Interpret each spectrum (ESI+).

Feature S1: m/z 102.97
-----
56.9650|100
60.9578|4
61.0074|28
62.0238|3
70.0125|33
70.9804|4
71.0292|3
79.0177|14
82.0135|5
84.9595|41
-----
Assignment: No confident formula. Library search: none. tR 56 s.

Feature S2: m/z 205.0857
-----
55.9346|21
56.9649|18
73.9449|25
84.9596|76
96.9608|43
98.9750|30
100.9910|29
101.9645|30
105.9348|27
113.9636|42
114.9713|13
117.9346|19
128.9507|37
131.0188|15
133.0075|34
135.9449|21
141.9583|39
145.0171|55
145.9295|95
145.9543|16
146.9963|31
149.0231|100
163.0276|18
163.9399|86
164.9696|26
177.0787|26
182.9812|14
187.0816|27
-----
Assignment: No confident formula. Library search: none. tR 56 s.

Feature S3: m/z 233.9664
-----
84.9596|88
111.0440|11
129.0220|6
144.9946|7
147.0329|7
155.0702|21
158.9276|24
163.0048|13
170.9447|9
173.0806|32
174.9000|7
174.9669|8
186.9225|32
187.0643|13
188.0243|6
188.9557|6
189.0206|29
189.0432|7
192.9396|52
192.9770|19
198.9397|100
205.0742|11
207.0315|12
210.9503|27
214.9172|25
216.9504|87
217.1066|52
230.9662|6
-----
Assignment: Likely inorganic or metal-containing ion. tR 56 s.

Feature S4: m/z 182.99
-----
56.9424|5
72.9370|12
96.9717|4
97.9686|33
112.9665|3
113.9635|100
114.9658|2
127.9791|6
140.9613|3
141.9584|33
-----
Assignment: Likely inorganic or metal-containing ion. tR 56 s.

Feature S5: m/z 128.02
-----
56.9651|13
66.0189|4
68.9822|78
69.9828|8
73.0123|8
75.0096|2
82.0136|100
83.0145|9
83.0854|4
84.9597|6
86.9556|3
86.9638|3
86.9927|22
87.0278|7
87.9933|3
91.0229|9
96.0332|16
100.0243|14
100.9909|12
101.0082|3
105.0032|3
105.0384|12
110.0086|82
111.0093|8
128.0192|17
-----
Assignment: Probably not a sample metabolite as such: magnesium adduct ion, MgC3H6NO3+. tR 57 s.

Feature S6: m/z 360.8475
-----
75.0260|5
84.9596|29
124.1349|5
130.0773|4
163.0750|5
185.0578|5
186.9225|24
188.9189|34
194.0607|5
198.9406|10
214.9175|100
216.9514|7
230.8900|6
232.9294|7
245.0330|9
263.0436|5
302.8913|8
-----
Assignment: Likely inorganic or metal-containing ion. tR 57 s.

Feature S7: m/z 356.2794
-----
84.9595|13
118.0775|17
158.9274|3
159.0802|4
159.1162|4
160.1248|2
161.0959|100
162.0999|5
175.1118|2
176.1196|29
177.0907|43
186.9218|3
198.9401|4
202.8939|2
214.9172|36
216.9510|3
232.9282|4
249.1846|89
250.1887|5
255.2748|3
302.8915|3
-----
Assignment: No confident formula. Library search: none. tR 57 s.

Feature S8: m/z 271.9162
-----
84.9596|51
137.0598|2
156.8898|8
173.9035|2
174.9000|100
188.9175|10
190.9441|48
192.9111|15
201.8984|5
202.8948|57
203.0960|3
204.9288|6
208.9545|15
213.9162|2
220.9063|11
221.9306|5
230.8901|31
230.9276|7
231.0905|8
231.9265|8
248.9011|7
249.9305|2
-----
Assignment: Likely inorganic or metal-containing ion. tR 58 s.

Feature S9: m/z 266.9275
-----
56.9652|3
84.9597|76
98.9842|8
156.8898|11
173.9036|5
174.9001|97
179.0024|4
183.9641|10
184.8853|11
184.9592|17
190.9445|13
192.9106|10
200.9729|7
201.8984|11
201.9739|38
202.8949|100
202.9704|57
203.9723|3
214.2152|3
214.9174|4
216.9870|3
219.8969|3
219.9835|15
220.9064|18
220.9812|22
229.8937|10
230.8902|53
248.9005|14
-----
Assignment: Likely inorganic or metal-containing ion. tR 59 s.

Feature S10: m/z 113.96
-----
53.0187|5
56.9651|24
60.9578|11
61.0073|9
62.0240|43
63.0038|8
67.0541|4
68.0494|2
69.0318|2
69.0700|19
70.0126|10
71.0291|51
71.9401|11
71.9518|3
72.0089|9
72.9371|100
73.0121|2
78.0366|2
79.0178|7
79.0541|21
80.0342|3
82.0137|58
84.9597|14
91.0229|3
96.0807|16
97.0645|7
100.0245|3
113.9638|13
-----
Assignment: No confident formula. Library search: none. tR 59 s.

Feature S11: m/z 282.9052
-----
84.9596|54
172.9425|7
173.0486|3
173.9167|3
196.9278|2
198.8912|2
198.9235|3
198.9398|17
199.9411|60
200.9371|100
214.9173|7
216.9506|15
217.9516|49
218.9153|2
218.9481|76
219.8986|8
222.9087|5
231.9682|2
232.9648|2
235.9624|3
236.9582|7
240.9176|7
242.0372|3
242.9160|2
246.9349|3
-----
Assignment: Likely inorganic or metal-containing ion. tR 59 s.

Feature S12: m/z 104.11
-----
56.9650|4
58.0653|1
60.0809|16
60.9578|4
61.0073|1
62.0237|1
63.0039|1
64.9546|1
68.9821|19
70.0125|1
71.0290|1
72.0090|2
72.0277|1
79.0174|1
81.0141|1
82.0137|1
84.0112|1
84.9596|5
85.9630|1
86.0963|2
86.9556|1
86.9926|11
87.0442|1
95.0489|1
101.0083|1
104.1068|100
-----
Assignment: No confident formula. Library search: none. tR 60 s.

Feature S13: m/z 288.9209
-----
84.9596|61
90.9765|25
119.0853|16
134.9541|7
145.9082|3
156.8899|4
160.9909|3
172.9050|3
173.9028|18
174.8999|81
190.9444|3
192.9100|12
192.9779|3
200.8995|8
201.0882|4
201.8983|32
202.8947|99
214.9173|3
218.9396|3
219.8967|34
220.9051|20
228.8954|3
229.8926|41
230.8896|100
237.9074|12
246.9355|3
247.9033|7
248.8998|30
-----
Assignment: Likely inorganic or metal-containing ion. tR 61 s.

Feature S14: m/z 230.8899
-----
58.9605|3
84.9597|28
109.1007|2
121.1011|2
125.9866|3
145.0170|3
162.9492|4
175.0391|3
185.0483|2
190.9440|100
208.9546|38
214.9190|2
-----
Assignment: Likely inorganic or metal-containing ion. tR 61 s.

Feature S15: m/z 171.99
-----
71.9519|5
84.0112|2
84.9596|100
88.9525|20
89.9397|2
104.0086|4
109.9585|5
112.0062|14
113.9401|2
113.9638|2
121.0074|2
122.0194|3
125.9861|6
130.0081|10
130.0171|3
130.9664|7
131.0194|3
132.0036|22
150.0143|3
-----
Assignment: Likely inorganic or metal-containing ion. tR 61 s.

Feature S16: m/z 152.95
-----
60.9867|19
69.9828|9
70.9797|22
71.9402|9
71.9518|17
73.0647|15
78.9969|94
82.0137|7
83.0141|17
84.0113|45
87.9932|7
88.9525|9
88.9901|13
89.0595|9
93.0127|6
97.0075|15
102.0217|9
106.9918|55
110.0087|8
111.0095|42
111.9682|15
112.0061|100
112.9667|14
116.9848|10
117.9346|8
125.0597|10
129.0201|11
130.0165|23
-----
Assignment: No confident formula. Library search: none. tR 62 s.

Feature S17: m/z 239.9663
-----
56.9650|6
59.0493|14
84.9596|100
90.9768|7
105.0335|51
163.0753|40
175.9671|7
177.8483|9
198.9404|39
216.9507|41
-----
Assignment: Likely inorganic or metal-containing ion. tR 62 s.

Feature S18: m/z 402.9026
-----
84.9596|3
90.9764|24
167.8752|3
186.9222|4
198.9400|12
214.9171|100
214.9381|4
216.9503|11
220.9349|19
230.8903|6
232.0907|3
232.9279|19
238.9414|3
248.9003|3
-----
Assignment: Likely inorganic or metal-containing ion. tR 63 s.

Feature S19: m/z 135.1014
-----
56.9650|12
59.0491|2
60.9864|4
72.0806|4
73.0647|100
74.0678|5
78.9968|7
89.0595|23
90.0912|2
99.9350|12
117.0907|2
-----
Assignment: Small ions: 89.0595 C4H9O2+. Commonly read as 89.0595 (polyethylene glycol unit), though other structures fit. No confident formula. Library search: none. tR 64 s.

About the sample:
The study covers: Bacteria, Fungi
Instrument: Q Exactive Plus
Extract: ethanol swab extract
Method: reverse phase LC-MS/MS, Q Exactive Plus
Material: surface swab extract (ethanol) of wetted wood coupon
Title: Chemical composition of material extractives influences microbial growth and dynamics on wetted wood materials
